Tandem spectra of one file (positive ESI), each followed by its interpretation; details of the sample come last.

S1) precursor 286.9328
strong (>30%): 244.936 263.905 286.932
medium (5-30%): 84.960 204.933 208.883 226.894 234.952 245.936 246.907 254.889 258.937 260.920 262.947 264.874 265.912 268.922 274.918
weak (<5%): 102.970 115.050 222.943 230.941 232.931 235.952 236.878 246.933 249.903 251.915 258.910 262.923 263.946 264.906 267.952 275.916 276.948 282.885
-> Likely inorganic or metal-containing ion. tR 25 s.

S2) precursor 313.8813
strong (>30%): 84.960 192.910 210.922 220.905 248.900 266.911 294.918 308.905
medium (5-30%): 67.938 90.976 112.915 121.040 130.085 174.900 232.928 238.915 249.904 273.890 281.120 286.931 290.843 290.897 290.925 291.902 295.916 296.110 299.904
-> Likely inorganic or metal-containing ion. tR 25 s.

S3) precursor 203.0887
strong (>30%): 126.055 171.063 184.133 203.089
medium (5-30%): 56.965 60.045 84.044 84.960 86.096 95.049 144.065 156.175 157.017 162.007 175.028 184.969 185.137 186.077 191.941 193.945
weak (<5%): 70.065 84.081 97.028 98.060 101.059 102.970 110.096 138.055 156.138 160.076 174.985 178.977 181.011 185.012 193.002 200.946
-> Tentative composition C7H16NaO5+. A better scan would help confirm this. Some main peaks are unassigned, so the spectrum may be mixed. tR 26 s.

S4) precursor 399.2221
strong (>30%): 73.029 [C3H5O2+] 89.060 [C4H9O2+] 133.086 [C6H13O3+] 330.854
medium (5-30%): 55.055 [C4H7+] 57.070 [C4H9+] 71.086 [C5H11+] 85.101 [C6H13+] 101.060 [C5H9O2+] 101.096 [C6H13O+] 111.044 [C6H7O2+] 129.054 [C6H9O3+] 147.066 [C6H11O4+] 177.112 [C8H17O4+] 230.078 232.928 335.858 347.862 348.866 352.871 370.852 375.852 380.867 393.863
weak (<5%): 57.036 98.119 119.916 123.102 124.054 130.149 199.073
-> Tentative composition C17H35O10+. tR 27 s.
Structure candidates for C17H34O10 [M+H]+, most likely first: O=C(O)CCOCCOCCOCCOCCOCCOCCOCCO: 0.36; something else: 0.64

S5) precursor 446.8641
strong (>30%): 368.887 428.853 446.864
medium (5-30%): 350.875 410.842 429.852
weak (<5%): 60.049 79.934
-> Likely inorganic or metal-containing ion. tR 28 s.

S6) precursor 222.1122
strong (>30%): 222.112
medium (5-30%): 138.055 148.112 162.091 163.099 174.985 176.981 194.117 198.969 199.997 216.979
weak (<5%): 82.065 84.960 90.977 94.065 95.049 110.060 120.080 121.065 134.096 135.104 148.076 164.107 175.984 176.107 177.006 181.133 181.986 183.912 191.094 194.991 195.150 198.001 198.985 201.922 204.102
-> Tentative composition C12H16NO3+. A better scan would help confirm this. tR 28 s.

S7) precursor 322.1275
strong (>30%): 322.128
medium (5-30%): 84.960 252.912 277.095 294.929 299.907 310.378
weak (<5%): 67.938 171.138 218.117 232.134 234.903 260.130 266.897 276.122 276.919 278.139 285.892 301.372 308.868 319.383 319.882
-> Neutral losses: CO2 to 278.139, CH2O2 to 276.122. Low-mass fragments fit 171.138 C10H19O2+. tR 28 s.

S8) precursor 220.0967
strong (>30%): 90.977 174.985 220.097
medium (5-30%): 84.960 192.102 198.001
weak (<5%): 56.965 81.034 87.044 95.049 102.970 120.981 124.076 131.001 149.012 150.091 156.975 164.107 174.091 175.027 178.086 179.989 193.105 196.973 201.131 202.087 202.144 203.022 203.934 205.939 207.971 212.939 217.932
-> Tentative composition C12H14NO3+. Another ion of the same compound would help confirm this. tR 29 s.

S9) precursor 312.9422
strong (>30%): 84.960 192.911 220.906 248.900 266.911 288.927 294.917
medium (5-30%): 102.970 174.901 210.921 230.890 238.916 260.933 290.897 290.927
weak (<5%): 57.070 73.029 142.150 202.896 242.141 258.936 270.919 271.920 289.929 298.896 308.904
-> Likely inorganic or metal-containing ion. tR 30 s.

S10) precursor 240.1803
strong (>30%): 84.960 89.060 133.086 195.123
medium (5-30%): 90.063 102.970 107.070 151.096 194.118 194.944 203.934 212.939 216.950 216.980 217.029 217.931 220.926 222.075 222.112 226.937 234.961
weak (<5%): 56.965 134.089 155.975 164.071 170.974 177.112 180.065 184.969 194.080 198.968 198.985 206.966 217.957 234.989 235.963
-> Likely formula C10H22O5 ([M+NH4]+, ion C10H26NO5+). Some main peaks are unassigned, so the spectrum may be mixed. tR 30 s.

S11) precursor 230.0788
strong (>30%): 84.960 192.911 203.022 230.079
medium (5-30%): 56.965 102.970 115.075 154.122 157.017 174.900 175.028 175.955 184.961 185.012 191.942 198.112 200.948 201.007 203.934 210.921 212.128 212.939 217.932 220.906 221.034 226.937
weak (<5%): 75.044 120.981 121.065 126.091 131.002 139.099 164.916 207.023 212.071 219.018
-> Tentative composition C11H13NNaO3+. Another ion of the same compound would help confirm this. Some main peaks are unassigned, so the spectrum may be mixed. tR 30 s.

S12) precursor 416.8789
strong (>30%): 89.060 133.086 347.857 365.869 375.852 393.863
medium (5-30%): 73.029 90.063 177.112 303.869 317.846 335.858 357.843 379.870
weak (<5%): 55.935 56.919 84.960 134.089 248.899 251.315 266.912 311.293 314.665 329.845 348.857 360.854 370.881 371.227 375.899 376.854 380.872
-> Likely inorganic or metal-containing ion. tR 31 s.

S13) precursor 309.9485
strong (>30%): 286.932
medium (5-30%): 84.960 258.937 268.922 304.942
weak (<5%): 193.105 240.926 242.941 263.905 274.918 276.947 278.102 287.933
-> Likely inorganic or metal-containing ion. tR 32 s.

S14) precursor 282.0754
strong (>30%): 238.086 [C15H12NO2+ (CO2 lost)] 282.076 [C16H12NO4+ (precursor)]
medium (5-30%): 210.055 [C13H8NO2+ (C3H4O2 lost)] 210.091 [C14H12NO+ (C2O3 lost)] 239.089
weak (<5%): 84.960 89.060 133.086 182.060 234.951 235.951 257.967 258.937 258.967
-> Likely formula C16H11NO4 ([M+H]+, ion C16H12NO4+). tR 32 s.

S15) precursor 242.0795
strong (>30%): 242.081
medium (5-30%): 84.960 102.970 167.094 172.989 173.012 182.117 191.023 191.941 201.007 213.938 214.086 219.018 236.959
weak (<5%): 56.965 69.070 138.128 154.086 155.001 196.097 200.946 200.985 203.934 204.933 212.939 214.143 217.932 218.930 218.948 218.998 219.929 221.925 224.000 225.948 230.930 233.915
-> Low-mass fragments fit 69.070 C5H9+. tR 32 s.

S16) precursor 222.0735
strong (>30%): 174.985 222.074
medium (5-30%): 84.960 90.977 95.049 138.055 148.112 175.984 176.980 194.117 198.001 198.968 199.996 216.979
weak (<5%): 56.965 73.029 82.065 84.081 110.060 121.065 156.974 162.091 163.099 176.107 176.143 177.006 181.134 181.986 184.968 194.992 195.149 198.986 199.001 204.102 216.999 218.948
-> Ion formula C9H13NNaO4+; adduct and structure open. Another ion of the same compound would help confirm this. tR 33 s.

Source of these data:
Mass spectrometer: Q Exactive
Study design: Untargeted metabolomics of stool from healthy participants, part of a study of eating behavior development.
Run details: method: C18 RP-UHPLC, Q Exactive, positive mode; run type: standard
Study: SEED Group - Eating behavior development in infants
